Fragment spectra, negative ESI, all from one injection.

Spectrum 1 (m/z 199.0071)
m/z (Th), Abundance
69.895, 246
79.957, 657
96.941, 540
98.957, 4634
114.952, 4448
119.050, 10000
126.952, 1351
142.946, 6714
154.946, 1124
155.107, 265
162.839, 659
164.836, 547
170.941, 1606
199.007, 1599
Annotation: Ion C8H7O4S-, likely [M-H]- of C8H8O4S; structure open. Much of the strong signal is not assigned to this ion.

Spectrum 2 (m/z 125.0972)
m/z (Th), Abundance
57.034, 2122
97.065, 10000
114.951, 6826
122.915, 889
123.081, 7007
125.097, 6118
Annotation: Ion C8H13O-, likely [M-H]- of C8H14O; structure open.

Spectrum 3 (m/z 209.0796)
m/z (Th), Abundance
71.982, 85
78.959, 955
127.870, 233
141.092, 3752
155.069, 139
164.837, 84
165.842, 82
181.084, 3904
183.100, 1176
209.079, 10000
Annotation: Precursor loses CO to 181.084. By mass alone: 141.092 C8H13O2-.

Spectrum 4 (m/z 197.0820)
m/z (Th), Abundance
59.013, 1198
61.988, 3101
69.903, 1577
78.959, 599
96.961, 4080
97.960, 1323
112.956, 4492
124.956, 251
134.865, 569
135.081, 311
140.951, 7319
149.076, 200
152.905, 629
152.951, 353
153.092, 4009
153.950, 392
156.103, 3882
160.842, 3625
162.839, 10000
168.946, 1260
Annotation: The ion is C10H13O4-. Much of the strong signal is not assigned to this ion.

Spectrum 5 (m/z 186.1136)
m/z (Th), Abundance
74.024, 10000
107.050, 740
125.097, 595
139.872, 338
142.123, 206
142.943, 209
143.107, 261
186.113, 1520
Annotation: Tentatively N-Heptanoylglycine, CCCCCCC(=O)NCC(=O)O (C9H17NO3, [M-H]-).
Assigned peaks: 186.113 C9H16NO3- precursor; 125.097 C8H13O-; 107.050 C7H7O-; 74.024 C2H4NO2-
Structure candidates for C9H17NO3 [M-H]-, most likely first: N-Heptanoylglycine, CCCCCCC(=O)NCC(=O)O (54%); 4-methylhexanoylglycine, CCC(C)CCC(=O)NCC(=O)O (3%); other (43%)

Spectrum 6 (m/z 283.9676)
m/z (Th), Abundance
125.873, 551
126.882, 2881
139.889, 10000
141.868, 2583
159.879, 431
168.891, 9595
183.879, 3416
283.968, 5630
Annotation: Likely inorganic or metal-containing ion.

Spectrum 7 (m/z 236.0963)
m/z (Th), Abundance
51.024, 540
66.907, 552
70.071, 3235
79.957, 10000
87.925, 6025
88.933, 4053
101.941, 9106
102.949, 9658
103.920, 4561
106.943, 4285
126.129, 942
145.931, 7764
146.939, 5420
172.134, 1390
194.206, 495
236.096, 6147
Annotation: Best ion formula, uncertain: C9H18NO4S-. Much of the strong signal is not assigned to this ion.

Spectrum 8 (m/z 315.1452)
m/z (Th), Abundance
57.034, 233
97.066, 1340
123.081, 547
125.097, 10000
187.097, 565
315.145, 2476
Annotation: Ion C15H23O7-, likely [M-H]- of C15H24O7; structure open.
Assigned peaks: 315.145 C15H23O7- precursor; 187.097 C9H15O4-; 125.097 C8H13O-; 123.081 C8H11O-; 97.066 C6H9O-
Structure candidates for C15H24O7 [M-H]-, most likely first: O=C(O)CCCCCCCC(=O)OC1COC2C(O)COC12 (in silico) (15%); other (85%)

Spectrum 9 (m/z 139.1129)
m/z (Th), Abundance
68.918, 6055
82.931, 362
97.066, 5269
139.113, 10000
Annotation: Ion C9H15O-, likely [M-H]- of C9H16O; structure open.

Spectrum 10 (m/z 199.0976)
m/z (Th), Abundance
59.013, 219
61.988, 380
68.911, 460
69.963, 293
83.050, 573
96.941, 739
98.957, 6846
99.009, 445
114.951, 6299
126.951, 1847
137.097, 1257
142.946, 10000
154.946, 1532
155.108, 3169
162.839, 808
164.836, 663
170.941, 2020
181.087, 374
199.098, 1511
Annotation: Best ion formula, uncertain: C10H15O4-. Much of the strong signal is not assigned to this ion.

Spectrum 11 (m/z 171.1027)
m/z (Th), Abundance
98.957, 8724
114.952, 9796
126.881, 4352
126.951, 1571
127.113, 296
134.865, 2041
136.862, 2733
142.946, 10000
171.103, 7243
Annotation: Best ion formula, uncertain: C9H15O3-. This spectrum alone may not be enough to confirm it. Much of the strong signal is not assigned to this ion.

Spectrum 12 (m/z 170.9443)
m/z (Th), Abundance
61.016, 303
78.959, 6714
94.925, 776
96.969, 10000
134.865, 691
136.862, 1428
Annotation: Likely inorganic or metal-containing ion.

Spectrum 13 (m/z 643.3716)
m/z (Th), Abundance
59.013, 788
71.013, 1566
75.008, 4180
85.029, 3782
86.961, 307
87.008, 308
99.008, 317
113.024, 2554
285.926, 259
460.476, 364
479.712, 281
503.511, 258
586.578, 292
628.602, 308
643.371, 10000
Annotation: By mass alone: 113.024 C5H5O3-, 99.008 C4H3O3-, 87.008 C3H3O3-, 85.029 C4H5O2-, 75.008 C2H3O3-, 71.013 C3H3O2-. Possible markers: 113.024 (hexuronic acid or hexose fragment). Formula candidates: C33H55O12-, score 0.25; C34H51N4O8-, score 0.16.

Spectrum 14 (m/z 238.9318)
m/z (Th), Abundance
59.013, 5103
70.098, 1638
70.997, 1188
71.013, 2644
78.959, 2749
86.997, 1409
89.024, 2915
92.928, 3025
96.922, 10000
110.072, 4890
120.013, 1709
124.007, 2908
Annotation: No confident match or formula.

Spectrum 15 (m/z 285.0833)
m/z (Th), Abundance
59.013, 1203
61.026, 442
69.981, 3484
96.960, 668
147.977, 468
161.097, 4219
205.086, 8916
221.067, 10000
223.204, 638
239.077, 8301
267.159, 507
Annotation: Precursor loses CH2O2 to 239.077, CH2O2 + H2O to 221.067.

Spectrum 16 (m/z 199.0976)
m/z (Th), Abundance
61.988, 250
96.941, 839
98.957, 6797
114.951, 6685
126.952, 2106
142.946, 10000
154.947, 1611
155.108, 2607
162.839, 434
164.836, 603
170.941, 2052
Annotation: Best ion formula, uncertain: C10H15O4-. Much of the strong signal is not assigned to this ion.

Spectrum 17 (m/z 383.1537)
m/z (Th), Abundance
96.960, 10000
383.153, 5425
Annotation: Best ion formula, uncertain: C19H27O6S-.
Assigned peaks: 383.153 C19H27O6S- precursor; 96.960 HO4S-
Structure candidates for C19H28O6S [M-H]-, most likely first: 3beta-sulfooxy-16alpha-hydroxy-androst-5-en-17-one, CC12CCC3C(CC=C4CC(OS(=O)(=O)O)CCC43C)C1CC(O)C2=O (13%); CC12CCC3C(CC=C4CC(O)CCC43COS(=O)(=O)O)C1CCC2=O (6%); CC12CCC3C(CC=C4CC(O)CCC43C)C1CC(OS(=O)(=O)O)C2=O (5%); other (76%)

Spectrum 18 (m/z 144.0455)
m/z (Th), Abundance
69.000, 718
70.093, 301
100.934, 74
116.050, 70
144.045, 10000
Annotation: Ion C9H6NO-, likely [M-H]- of C9H7NO; structure open.

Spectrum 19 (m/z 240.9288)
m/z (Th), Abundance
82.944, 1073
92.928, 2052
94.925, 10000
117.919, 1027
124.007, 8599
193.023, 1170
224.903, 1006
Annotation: Likely inorganic or metal-containing ion.
